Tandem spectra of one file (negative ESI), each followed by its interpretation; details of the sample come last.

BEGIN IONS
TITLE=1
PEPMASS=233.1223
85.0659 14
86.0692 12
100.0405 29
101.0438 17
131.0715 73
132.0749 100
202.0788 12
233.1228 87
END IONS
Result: Best ion formula, uncertain: C10H18NO5-. The selected precursor is its M+1 isotope peak.

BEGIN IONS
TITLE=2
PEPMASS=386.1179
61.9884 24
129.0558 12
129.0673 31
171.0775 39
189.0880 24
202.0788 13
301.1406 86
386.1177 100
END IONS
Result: Fragments with one fitting formula: 171.0775 C7H11N2O3-, 129.0673 C5H9N2O2-, 129.0558 C6H9O3-.

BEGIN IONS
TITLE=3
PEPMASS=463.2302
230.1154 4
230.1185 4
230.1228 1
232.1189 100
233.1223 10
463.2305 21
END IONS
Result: Candidate ion formulas, none certain: C21H39N2O5S2-, score 0.09.

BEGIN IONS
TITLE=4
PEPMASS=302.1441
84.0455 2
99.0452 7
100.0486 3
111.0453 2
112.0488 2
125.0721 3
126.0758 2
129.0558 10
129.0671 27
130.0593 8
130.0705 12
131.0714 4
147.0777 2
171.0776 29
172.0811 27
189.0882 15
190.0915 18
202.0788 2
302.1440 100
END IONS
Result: Best ion formula, uncertain: C13H21N2O6-. The selected precursor is its M+1 isotope peak.

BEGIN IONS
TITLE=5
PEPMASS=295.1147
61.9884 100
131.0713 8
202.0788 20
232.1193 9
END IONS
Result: Best ion formula, uncertain: C10H19N2O8-.
Peak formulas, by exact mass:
- 131.0713 C6H11O3-

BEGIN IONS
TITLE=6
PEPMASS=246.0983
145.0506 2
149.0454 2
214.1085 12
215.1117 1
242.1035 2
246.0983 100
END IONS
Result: Best ion formula, uncertain: C10H16NO6-.

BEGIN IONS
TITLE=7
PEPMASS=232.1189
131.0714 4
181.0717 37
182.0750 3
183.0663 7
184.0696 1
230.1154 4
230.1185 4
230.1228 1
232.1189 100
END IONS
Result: Ion C10H18NO5-, likely [M-H]- of C10H19NO5; structure open.

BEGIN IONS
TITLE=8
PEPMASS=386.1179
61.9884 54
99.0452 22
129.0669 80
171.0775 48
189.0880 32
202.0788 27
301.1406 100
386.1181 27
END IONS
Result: Fragments with one fitting formula: 171.0775 C7H11N2O3-, 129.0669 C5H9N2O2-, 99.0452 C5H7O2-.

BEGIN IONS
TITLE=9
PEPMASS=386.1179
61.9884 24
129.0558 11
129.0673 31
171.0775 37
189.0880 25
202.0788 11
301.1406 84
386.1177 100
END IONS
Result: Fragments with one fitting formula: 171.0775 C7H11N2O3-, 129.0673 C5H9N2O2-, 129.0558 C6H9O3-.

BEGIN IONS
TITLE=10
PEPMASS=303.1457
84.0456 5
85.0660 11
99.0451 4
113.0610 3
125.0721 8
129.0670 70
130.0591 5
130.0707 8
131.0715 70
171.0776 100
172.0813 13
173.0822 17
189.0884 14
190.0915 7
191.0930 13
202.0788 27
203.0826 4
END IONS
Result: Fragments with one fitting formula: 173.0822 C8H13O4-, 171.0776 C7H11N2O3-, 131.0715 C6H11O3-, 129.0670 C5H9N2O2-, 125.0721 C6H9N2O-, 85.0660 C5H9O-.

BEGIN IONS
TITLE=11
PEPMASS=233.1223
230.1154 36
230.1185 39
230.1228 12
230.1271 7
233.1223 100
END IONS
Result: Best ion formula, uncertain: C10H18NO5-. The selected precursor is its M+1 isotope peak.

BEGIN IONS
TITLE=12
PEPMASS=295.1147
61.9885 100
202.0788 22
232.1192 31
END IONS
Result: Best ion formula, uncertain: C10H19N2O8-.

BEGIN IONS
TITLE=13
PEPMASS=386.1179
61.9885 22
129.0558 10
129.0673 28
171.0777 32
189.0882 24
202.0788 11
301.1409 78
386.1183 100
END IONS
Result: Fragments with one fitting formula: 171.0777 C7H11N2O3-, 129.0673 C5H9N2O2-, 129.0558 C6H9O3-.

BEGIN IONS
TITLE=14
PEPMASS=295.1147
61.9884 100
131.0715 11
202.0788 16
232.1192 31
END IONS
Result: Best ion formula, uncertain: C10H19N2O8-.
Peak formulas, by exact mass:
- 131.0715 C6H11O3-

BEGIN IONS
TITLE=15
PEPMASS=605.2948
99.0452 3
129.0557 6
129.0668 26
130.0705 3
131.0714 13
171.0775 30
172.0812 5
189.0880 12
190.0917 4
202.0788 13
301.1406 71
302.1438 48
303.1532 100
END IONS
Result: Best ion formula, uncertain: C26H43N4O12-. The selected precursor is its M+2 isotope peak.
